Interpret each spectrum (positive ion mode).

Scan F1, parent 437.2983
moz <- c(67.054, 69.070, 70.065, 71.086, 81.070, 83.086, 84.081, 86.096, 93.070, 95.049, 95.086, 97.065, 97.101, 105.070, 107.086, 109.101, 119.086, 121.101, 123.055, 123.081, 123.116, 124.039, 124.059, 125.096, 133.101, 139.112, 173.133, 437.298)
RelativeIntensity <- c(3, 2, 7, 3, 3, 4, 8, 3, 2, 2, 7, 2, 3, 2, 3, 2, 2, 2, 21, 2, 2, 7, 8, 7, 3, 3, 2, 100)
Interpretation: Best ion formula, uncertain: C24H41N2O5+. A better scan would help confirm this. Confidence 0.73. Observed at 3.2 min.
Peak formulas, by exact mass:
  67.054: C5H7+
  69.070: C5H9+
  70.065: C4H8N+
  71.086: C5H11+
  81.070: C6H9+
  83.086: C6H11+
  84.081: C5H10N+
  86.096: C5H12N+
  93.070: C7H9+
  95.049: C6H7O+
  95.086: C7H11+
  97.065: C6H9O+
  97.101: C7H13+
  105.070: C8H9+
  107.086: C8H11+
  109.101: C8H13+
  119.086: C9H11+
  121.101: C9H13+
  123.055: C6H7N2O+
  123.081: C8H11O+
  123.116: C9H15+
  124.039: C6H6NO2+
  125.096: C8H13O+
  133.101: C10H13+
  139.112: C9H15O+
  173.133: C13H17+
  437.298: precursor

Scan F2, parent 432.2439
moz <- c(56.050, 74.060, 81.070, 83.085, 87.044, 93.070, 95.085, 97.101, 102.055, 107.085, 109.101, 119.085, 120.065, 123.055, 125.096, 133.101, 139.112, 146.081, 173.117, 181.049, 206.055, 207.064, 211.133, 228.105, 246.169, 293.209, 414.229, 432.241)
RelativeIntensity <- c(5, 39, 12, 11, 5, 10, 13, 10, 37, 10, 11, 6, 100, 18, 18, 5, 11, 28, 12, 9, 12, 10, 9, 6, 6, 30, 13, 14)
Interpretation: Best ion formula, uncertain: C21H38NO6S+. Confidence 0.74. Observed at 3.3 min.
Peak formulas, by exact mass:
  56.050: C3H6N+
  74.060: C3H8NO+
  81.070: C6H9+
  83.085: C6H11+
  87.044: C4H7O2+
  93.070: C7H9+
  95.085: C7H11+
  97.101: C7H13+
  102.055: C4H8NO2+
  107.085: C8H11+
  109.101: C8H13+
  119.085: C9H11+
  120.065: C4H10NO3+
  125.096: C8H13O+
  133.101: C10H13+
  139.112: C9H15O+
  146.081: C6H12NO3+
  173.117: C9H17O3+
  181.049: C9H9O4+
  207.064: C11H11O4+
  211.133: C12H19O3+
  228.105: C11H18NO2S+
  246.169: C12H24NO4+
  293.209: C18H29O3+
  414.229: C21H36NO5S+ (loss of H2O)
  432.241: precursor

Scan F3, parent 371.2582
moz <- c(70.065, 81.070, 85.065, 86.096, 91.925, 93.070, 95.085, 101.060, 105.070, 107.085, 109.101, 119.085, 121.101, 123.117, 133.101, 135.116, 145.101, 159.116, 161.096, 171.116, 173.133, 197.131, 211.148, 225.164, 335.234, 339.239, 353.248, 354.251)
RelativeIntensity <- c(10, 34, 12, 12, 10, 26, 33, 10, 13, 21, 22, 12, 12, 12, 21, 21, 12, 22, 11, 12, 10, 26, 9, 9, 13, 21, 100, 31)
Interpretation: Mass differences fit H2O to 353.248. By mass alone: 173.133 C13H17+, 171.116 C13H15+, 159.116 C12H15+, 145.101 C11H13+, 135.116 C10H15+, 133.101 C10H13+, 123.117 C9H15+, 121.101 C9H13+, 119.085 C9H11+, 109.101 C8H13+, 107.085 C8H11+, 105.070 C8H9+, 95.085 C7H11+, 93.070 C7H9+, 86.096 C5H12N+, 81.070 C6H9+, 70.065 C4H8N+. Observed at 3.4 min.

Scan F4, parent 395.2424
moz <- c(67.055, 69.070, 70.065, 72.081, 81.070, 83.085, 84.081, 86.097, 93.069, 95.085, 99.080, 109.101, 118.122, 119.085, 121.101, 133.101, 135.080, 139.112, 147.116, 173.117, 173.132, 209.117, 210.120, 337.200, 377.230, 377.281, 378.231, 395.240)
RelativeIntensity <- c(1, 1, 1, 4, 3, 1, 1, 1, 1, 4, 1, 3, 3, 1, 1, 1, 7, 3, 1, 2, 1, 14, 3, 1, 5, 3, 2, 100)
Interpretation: Best ion formula, uncertain: C20H36NaO6+. A better scan would help confirm this. Confidence 0.69. Observed at 3.4 min.
Peak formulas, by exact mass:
  67.055: C5H7+
  69.070: C5H9+
  81.070: C6H9+
  83.085: C6H11+
  93.069: C7H9+
  95.085: C7H11+
  99.080: C6H11O+
  109.101: C8H13+
  119.085: C9H11+
  121.101: C9H13+
  133.101: C10H13+
  135.080: C9H11O+
  139.112: C9H15O+
  147.116: C11H15+
  173.117: C9H17O3+
  173.132: C13H17+
  209.117: C12H17O3+
  377.230: C20H34NaO5+ (loss of H2O)
  395.240: precursor

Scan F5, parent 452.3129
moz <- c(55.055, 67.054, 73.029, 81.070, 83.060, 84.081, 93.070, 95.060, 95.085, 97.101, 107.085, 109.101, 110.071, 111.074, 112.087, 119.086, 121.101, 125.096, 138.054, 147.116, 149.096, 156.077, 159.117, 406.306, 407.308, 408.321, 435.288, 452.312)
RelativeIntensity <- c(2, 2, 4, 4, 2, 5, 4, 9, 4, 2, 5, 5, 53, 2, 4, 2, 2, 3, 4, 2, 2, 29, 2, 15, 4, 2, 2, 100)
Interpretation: Ion C24H42N3O5+, likely [M+H]+ of C24H41N3O5; structure open. Likely class: Carboxylic acids and derivatives. Confidence 0.88. Observed at 3.5 min.
Peak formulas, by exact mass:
  73.029: C3H5O2+
  81.070: C6H9+
  84.081: C5H10N+
  93.070: C7H9+
  95.060: C5H7N2+
  95.085: C7H11+
  107.085: C8H11+
  109.101: C8H13+
  110.071: C5H8N3+
  112.087: C5H10N3+
  125.096: C8H13O+
  138.054: C7H8NO2+
  156.077: C6H10N3O2+
  406.306: C23H40N3O3+ (loss of CH2O2)
  452.312: precursor
Ranked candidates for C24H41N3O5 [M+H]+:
  O=C(O)CCCCCCCCCCCCCCCCC(=O)NC(Cc1cnc[nH]1)C(=O)O (in silico), p=9%
  O=C(CCCCCCCC1OC1CCCCCCCCO)NC(Cc1cnc[nH]1)C(=O)O (in silico), p=5%
  other, p=86%

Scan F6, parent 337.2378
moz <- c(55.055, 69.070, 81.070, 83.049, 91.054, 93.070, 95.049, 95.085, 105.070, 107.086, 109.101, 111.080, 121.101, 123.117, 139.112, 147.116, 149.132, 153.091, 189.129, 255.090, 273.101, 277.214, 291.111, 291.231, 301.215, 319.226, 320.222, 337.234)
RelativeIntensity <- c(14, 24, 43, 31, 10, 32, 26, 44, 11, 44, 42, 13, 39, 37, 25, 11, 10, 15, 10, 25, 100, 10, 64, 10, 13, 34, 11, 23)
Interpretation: Ion C20H33O4+, likely [M+H]+ of C20H32O4; structure open. Confidence 0.73. Observed at 3.5 min.
Peak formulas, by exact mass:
  55.055: C4H7+
  69.070: C5H9+
  81.070: C6H9+
  83.049: C5H7O+
  91.054: C7H7+
  93.070: C7H9+
  95.049: C6H7O+
  95.085: C7H11+
  105.070: C8H9+
  107.086: C8H11+
  109.101: C8H13+
  111.080: C7H11O+
  121.101: C9H13+
  123.117: C9H15+
  139.112: C9H15O+
  147.116: C11H15+
  149.132: C11H17+
  153.091: C9H13O2+
  277.214: C18H29O2+ (loss of C2H4O2)
  291.231: C19H31O2+ (loss of CH2O2)
  301.215: C20H29O2+ (loss of 2 H2O)
  319.226: C20H31O3+ (loss of H2O)
  337.234: precursor

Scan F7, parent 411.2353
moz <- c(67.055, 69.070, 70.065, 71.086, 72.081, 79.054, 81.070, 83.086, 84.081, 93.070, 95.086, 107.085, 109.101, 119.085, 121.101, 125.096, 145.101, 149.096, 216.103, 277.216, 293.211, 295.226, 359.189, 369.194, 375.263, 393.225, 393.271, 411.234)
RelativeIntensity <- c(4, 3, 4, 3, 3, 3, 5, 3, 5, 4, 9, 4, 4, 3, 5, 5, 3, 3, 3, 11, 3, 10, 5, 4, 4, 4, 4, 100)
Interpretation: Mass differences fit H2O to 393.225. By mass alone: 145.101 C11H13+, 121.101 C9H13+, 119.085 C9H11+, 109.101 C8H13+, 107.085 C8H11+, 95.086 C7H11+, 93.070 C7H9+, 84.081 C5H10N+, 83.086 C6H11+, 81.070 C6H9+, 79.054 C6H7+, 72.081 C4H10N+, 71.086 C5H11+, 70.065 C4H8N+, 69.070 C5H9+, 67.055 C5H7+. Commonly read as 84.081 (lysine or pipecolate immonium), 70.065 (proline immonium), though other structures fit. Observed at 3.6 min.

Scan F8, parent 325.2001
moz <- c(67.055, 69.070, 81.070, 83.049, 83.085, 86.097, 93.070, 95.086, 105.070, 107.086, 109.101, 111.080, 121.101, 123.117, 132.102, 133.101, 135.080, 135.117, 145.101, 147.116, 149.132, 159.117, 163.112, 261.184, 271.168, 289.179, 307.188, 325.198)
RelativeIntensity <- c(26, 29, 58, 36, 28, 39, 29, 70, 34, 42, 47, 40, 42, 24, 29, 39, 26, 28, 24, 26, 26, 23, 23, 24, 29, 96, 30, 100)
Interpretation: Mass differences fit 2 H2O to 289.179, 3 H2O to 271.168, CH2O2 + H2O to 261.184. By mass alone: 159.117 C12H15+, 149.132 C11H17+, 147.116 C11H15+, 145.101 C11H13+, 135.117 C10H15+, 133.101 C10H13+, 123.117 C9H15+, 121.101 C9H13+, 109.101 C8H13+, 107.086 C8H11+, 105.070 C8H9+, 95.086 C7H11+, 93.070 C7H9+, 86.097 C5H12N+, 83.085 C6H11+, 81.070 C6H9+, 69.070 C5H9+, 67.055 C5H7+. Commonly read as 86.097 (leucine or isoleucine immonium), though other structures fit. Observed at 3.6 min.

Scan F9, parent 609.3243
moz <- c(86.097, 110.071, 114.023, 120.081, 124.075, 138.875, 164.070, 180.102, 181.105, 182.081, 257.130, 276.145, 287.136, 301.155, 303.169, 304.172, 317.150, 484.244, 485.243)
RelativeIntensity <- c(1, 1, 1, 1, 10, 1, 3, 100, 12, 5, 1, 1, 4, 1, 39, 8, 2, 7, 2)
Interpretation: Ion C33H45N4O7+, likely [M+H]+ of C33H44N4O7; structure open. Confidence 0.87. Observed at 3.6 min.
Peak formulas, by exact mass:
  124.075: C7H10NO+
  180.102: C10H14NO2+
  182.081: C9H12NO3+
  303.169: C17H23N2O3+
  484.244: C26H34N3O6+
Ranked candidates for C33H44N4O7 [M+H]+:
  CCC1=C(C)C(Cc2[nH]c(Cc3[nH]c(CC4NC(=O)C(C)=C4CCO)c(C)c3CCC(=O)O)c(CCC(=O)O)c2C)NC1=O, p=30%
  CC=C1C(=O)NC(Cc2[nH]c(Cc3[nH]c(=CC4NC(=O)C(C)C4CC)c(=CO)c3CCC(=O)O)c(CCC(=O)O)c2C)C1C, p=4%
  CCC1C(=O)NC(Cc2[nH]c(Cc3[nH]c(C=C4NC(=O)C(C)C4CC)c(C)c3CCC(=O)O)c(CCC(=O)O)c2C)C1=CO, p=4%
  other, p=62%

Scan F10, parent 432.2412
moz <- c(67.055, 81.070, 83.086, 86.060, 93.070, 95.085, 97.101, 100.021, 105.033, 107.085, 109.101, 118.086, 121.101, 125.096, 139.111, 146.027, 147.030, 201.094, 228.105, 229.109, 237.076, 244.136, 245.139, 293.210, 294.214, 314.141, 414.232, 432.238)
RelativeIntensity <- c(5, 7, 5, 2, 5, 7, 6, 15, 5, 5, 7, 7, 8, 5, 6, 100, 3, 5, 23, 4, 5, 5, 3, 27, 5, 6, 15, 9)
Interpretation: Ion C21H38NO6S+, likely [M+H]+ of C21H37NO6S; structure open. A better scan would help confirm this. Confidence 0.73. Observed at 3.8 min.
Peak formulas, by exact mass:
  67.055: C5H7+
  81.070: C6H9+
  83.086: C6H11+
  93.070: C7H9+
  95.085: C7H11+
  97.101: C7H13+
  100.021: C4H6NS+
  105.033: C7H5O+
  107.085: C8H11+
  109.101: C8H13+
  118.086: C5H12NO2+
  121.101: C9H13+
  125.096: C8H13O+
  139.111: C9H15O+
  146.027: C5H8NO2S+
  201.094: C10H17O2S+
  228.105: C11H18NO2S+
  237.076: C12H13O5+
  244.136: C12H22NO2S+
  293.210: C18H29O3+
  314.141: C15H24NO4S+
  414.232: C21H36NO5S+ (loss of H2O)
  432.238: precursor

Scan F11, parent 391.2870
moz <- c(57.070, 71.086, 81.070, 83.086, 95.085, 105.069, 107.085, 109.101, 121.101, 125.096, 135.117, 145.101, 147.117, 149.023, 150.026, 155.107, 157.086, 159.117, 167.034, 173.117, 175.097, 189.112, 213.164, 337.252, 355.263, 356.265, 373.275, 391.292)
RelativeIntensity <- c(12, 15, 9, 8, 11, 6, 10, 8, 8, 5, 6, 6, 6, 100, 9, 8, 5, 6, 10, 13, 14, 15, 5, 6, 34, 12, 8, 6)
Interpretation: By mass alone: 159.117 C12H15+, 147.117 C11H15+, 145.101 C11H13+, 135.117 C10H15+, 121.101 C9H13+, 109.101 C8H13+, 107.085 C8H11+, 105.069 C8H9+, 95.085 C7H11+, 83.086 C6H11+, 81.070 C6H9+, 71.086 C5H11+, 57.070 C4H9+. Observed at 3.8 min.

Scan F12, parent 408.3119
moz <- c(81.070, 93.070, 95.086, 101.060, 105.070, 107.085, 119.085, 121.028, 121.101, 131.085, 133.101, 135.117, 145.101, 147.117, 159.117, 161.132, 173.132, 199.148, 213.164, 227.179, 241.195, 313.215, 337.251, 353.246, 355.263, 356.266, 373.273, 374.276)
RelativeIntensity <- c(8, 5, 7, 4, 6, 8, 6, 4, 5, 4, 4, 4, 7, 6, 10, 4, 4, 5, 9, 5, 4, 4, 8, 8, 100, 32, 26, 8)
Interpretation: [M+NH4]+ of C24H38O4; a weak lead is 7alpha-hydroxy-3-oxo-5beta-cholan-24-oate, CC(CCC(=O)O)C1CCC2C3C(O)CC4CC(=O)CCC4(C)C3CCC12C or something close to it. Likely class: Steroids and steroid derivatives. Confidence 0.68. Observed at 3.9 min.
Peak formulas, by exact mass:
  81.070: C6H9+
  93.070: C7H9+
  95.086: C7H11+
  105.070: C8H9+
  107.085: C8H11+
  119.085: C9H11+
  121.028: C7H5O2+
  121.101: C9H13+
  131.085: C10H11+
  135.117: C10H15+
  145.101: C11H13+
  147.117: C11H15+
  159.117: C12H15+
  161.132: C12H17+
  173.132: C13H17+
  199.148: C15H19+
  213.164: C16H21+
  337.251: C24H33O+ (loss of H9NO3)
  355.263: C24H35O2+ (loss of 2 H2O + NH3)
  373.273: C24H37O3+ (loss of H2O + NH3)
Ranked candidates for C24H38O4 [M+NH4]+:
  Apocholic acid, CC(CCC(=O)O)C1CCC2=C3CCC4CC(O)CCC4(C)C3CC(O)C21C, p=30%
  7alpha-hydroxy-3-oxo-5beta-cholan-24-oate, CC(CCC(=O)O)C1CCC2C3C(O)CC4CC(=O)CCC4(C)C3CCC12C, p=12%
  other, p=58%

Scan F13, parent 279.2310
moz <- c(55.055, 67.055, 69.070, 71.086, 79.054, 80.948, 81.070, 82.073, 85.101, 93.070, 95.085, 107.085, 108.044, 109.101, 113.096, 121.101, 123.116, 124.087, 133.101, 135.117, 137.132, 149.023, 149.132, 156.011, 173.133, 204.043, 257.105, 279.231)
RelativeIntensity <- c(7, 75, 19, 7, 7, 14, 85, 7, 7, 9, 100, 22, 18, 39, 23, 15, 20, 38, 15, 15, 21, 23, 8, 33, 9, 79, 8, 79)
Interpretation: Best ion formula, uncertain: C18H31O2+. Confidence 0.86. Observed at 4.0 min.
Peak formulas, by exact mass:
  55.055: C4H7+
  67.055: C5H7+
  69.070: C5H9+
  71.086: C5H11+
  79.054: C6H7+
  81.070: C6H9+
  85.101: C6H13+
  93.070: C7H9+
  95.085: C7H11+
  107.085: C8H11+
  109.101: C8H13+
  113.096: C7H13O+
  121.101: C9H13+
  123.116: C9H15+
  133.101: C10H13+
  135.117: C10H15+
  137.132: C10H17+
  149.132: C11H17+
  279.231: precursor

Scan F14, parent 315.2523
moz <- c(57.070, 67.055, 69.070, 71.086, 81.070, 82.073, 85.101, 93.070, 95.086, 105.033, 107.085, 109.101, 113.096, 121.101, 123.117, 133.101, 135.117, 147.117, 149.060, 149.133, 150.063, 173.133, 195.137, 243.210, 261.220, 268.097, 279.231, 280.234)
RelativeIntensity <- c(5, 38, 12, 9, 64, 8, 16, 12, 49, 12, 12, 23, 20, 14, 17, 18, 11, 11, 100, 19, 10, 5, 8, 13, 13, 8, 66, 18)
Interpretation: Ion C18H35O4+, likely [M+H]+ of C18H34O4; structure open. Likely class: Fatty Acyls. Confidence 0.75. Observed at 4.0 min.
Peak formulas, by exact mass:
  57.070: C4H9+
  67.055: C5H7+
  69.070: C5H9+
  71.086: C5H11+
  81.070: C6H9+
  85.101: C6H13+
  93.070: C7H9+
  95.086: C7H11+
  105.033: C7H5O+
  107.085: C8H11+
  109.101: C8H13+
  113.096: C7H13O+
  121.101: C9H13+
  123.117: C9H15+
  133.101: C10H13+
  135.117: C10H15+
  147.117: C11H15+
  149.133: C11H17+
  173.133: C13H17+
  243.210: C18H27+ (loss of H8O4)
  261.220: C18H29O+ (loss of 3 H2O)
  279.231: C18H31O2+ (loss of 2 H2O)

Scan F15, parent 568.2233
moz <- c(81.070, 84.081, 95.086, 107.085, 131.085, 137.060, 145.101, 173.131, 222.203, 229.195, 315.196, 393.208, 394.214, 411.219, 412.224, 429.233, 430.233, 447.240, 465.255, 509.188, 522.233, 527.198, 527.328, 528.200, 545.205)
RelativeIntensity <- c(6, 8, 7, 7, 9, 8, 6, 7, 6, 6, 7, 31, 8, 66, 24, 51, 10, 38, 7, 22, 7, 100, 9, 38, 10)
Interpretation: By mass alone: 145.101 C11H13+, 131.085 C10H11+, 107.085 C8H11+, 95.086 C7H11+, 84.081 C5H10N+, 81.070 C6H9+. Observed at 4.0 min.

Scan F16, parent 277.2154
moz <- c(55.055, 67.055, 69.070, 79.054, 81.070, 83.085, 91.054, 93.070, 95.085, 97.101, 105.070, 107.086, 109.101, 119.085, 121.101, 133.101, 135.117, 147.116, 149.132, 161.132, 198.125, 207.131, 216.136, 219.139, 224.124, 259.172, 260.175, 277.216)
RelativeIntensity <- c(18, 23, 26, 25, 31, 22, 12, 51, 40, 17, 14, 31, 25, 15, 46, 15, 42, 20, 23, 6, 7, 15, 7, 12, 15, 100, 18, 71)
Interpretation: Composition C18H29O2+; not identified further. Likely class: Fatty Acyls. Confidence 1.00. Observed at 4.0 min.
Peak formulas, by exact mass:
  55.055: C4H7+
  67.055: C5H7+
  69.070: C5H9+
  79.054: C6H7+
  81.070: C6H9+
  83.085: C6H11+
  91.054: C7H7+
  93.070: C7H9+
  95.085: C7H11+
  97.101: C7H13+
  105.070: C8H9+
  107.086: C8H11+
  109.101: C8H13+
  119.085: C9H11+
  121.101: C9H13+
  133.101: C10H13+
  135.117: C10H15+
  147.116: C11H15+
  149.132: C11H17+
  161.132: C12H17+
  277.216: precursor

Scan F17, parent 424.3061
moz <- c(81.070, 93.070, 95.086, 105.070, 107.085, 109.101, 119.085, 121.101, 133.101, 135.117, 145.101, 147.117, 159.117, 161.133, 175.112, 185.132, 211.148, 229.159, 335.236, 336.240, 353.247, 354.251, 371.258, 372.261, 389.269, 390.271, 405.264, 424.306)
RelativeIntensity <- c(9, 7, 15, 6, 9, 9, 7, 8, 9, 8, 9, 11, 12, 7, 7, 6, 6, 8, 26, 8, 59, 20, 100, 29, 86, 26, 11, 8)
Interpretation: Likely CC(CCC(=O)O)C1CCC2C3C(=O)C(O)C4CC(O)CCC4(C)C3CCC12C or a close isomer (C24H38O5, [M+NH4]+). Likely class: Steroids and steroid derivatives. Confidence 0.74. Observed at 4.2 min.
Peak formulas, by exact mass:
  81.070: C6H9+
  93.070: C7H9+
  95.086: C7H11+
  105.070: C8H9+
  107.085: C8H11+
  109.101: C8H13+
  119.085: C9H11+
  121.101: C9H13+
  133.101: C10H13+
  135.117: C10H15+
  145.101: C11H13+
  147.117: C11H15+
  159.117: C12H15+
  161.133: C12H17+
  175.112: C12H15O+
  185.132: C14H17+
  211.148: C16H19+
  229.159: C16H21O+
  335.236: C24H31O+ (loss of H11NO4)
  353.247: C24H33O2+ (loss of H9NO3)
  371.258: C24H35O3+ (loss of 2 H2O + NH3)
  389.269: C24H37O4+ (loss of H2O + NH3)
  424.306: precursor
Ranked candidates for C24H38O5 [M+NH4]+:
  CC(CCC(=O)O)C1CCC2C3C(=O)C(O)C4CC(O)CCC4(C)C3CCC12C, p=14%
  other, p=86%

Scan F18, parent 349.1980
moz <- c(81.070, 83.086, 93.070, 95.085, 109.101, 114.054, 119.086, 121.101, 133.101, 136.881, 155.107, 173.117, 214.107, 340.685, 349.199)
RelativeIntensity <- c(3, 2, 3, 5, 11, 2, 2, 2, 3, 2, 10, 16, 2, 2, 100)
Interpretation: Ion C18H30NaO5+, likely [M+Na]+ of C18H30O5; structure open. A better scan would help confirm this. Confidence 0.80. Observed at 4.3 min.
Peak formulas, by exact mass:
  81.070: C6H9+
  83.086: C6H11+
  93.070: C7H9+
  95.085: C7H11+
  109.101: C8H13+
  119.086: C9H11+
  121.101: C9H13+
  133.101: C10H13+
  155.107: C9H15O2+
  173.117: C9H17O3+
  349.199: precursor

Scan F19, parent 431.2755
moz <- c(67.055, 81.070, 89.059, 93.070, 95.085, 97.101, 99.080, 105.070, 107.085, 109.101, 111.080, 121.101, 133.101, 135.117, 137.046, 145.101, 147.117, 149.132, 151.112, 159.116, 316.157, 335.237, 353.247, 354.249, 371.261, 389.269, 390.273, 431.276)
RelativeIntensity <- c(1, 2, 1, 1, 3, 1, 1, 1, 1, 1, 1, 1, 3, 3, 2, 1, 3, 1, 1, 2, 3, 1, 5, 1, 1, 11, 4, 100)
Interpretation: [M+Na]+ of C24H40O5; a weak lead is Muricholic acid, CC(CCC(=O)O)C1CCC2C3C(O)C(O)C4CC(O)CCC4(C)C3CCC12C or something close to it. Confidence 0.57. Observed at 4.3 min.
Peak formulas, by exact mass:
  67.055: C5H7+
  81.070: C6H9+
  93.070: C7H9+
  95.085: C7H11+
  97.101: C7H13+
  99.080: C6H11O+
  105.070: C8H9+
  107.085: C8H11+
  109.101: C8H13+
  111.080: C7H11O+
  121.101: C9H13+
  133.101: C10H13+
  135.117: C10H15+
  145.101: C11H13+
  147.117: C11H15+
  149.132: C11H17+
  151.112: C10H15O+
  159.116: C12H15+
  335.237: C24H31O+ (loss of H9NaO4)
  389.269: C24H37O4+ (loss of H3NaO)
  431.276: precursor
Ranked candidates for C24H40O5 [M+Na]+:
  Muricholic acid, CC(CCC(=O)O)C1CCC2C3C(O)C(O)C4CC(O)CCC4(C)C3CCC12C, p=34%
  other, p=66%

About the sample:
Organism or sample type: Mus musculus
Mass spectrometer: Q Exactive
Study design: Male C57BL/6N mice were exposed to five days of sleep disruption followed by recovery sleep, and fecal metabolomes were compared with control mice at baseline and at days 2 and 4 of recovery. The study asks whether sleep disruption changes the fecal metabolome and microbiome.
Strain: C57BL/6N
Material: feces
Method: C18 UHPLC, Q Exactive, positive mode
Study: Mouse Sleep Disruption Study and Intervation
